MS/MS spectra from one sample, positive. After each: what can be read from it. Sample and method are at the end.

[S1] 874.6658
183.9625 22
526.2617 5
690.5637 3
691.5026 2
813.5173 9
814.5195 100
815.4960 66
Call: Ion formula probably C52H93NO7P+. A better scan would help confirm this. Some main peaks are unassigned, so the spectrum may be mixed. tR 22.9 min.

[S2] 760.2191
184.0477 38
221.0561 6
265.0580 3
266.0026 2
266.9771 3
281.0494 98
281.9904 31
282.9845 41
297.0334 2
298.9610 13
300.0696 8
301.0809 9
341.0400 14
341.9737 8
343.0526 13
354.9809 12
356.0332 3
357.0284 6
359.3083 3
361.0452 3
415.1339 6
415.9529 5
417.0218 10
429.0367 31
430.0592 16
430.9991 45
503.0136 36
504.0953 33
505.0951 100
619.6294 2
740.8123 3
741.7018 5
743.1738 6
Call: Reads as siloxane background ion. A better scan would help confirm this. Estimated probability 0.93. tR 22.7 min.

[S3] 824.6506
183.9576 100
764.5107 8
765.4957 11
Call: Ion formula probably C48H91NO7P+. A better scan would help confirm this. Some main peaks are unassigned, so the spectrum may be mixed. tR 22.9 min.

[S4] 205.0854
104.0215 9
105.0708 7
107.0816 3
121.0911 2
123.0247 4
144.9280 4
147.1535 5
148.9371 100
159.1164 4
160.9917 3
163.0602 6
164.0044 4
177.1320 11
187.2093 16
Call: Ion formula probably C12H13O3+. A better scan would help confirm this. Some main peaks are unassigned, so the spectrum may be mixed. tR 22.9 min.

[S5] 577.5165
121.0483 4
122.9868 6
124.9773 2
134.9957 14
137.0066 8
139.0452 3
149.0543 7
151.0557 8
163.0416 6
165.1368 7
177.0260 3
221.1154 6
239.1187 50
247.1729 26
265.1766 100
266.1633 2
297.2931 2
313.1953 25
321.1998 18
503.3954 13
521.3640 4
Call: Composition C37H69O4+; not identified further. A better scan would help confirm this. Some main peaks are unassigned, so the spectrum may be mixed. tR 23.2 min.

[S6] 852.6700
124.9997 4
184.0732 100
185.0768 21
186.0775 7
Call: Tentatively the lipid PC O-42:5 (C50H92NO7P, [M+H]+). The selected precursor is its M+2 isotope peak. Estimated probability 0.53. tR 22.9 min.

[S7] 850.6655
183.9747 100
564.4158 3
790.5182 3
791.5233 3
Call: Ion formula probably C50H93NO7P+. A better scan would help confirm this. Some main peaks are unassigned, so the spectrum may be mixed. tR 22.8 min.

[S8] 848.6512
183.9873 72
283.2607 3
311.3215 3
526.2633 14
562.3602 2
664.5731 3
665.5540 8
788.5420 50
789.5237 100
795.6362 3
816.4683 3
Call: Ion formula probably C50H91NO7P+. A better scan would help confirm this. Some main peaks are unassigned, so the spectrum may be mixed. tR 22.8 min.

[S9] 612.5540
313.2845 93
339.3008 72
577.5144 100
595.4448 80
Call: Ion formula probably C37H74NO5+. tR 23.2 min.

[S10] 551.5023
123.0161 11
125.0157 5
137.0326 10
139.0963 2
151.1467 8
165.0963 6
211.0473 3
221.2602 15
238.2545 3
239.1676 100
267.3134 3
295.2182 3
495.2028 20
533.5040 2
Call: Composition C35H67O4+; not identified further. A better scan would help confirm this. Some main peaks are unassigned, so the spectrum may be mixed. tR 23.1 min.

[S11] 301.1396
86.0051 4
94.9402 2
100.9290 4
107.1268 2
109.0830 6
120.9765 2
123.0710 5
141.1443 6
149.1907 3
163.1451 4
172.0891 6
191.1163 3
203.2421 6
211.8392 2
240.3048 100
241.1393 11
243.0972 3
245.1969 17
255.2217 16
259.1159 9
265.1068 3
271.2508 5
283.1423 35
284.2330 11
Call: Ion formula probably C16H22NaO4+. This ion alone may not settle the call. tR 22.9 min.

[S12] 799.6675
184.0277 100 C8H9O3P+•
739.5748 2
781.6352 24 C46H88NO6P+•
Call: Likely formula C46H91N2O6P ([M+H]+, ion C46H92N2O6P+). A better scan would help confirm this. Estimated probability 0.72. tR 23.0 min.

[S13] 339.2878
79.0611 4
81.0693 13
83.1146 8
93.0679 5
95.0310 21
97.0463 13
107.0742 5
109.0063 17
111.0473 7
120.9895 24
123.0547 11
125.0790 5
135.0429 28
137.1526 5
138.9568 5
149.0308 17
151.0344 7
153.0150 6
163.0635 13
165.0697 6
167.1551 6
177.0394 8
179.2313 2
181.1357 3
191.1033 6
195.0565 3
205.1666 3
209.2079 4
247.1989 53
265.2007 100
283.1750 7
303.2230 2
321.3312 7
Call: Composition C21H39O3+; not identified further. A better scan would help confirm this. Some main peaks are unassigned, so the spectrum may be mixed. tR 23.3 min.

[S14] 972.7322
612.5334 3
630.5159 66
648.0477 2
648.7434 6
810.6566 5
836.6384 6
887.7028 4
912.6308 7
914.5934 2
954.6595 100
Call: Ion formula probably C54H102NO13+. A better scan would help confirm this. Some main peaks are unassigned, so the spectrum may be mixed. tR 23.0 min.

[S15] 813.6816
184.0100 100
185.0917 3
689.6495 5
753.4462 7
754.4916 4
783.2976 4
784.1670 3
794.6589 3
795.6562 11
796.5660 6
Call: Ion formula probably C47H94N2O6P+. A better scan would help confirm this. tR 22.8 min.

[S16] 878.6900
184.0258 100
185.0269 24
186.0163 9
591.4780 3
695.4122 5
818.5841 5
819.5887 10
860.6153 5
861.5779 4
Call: Ion formula probably C52H95NO7P+. The selected precursor is its M+2 isotope peak. tR 23.1 min.

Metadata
Mass spectrometer: LTQ Velos ETD
Method: LC-MS/MS lipidomics, positive mode
Run type: pooled QC
Project: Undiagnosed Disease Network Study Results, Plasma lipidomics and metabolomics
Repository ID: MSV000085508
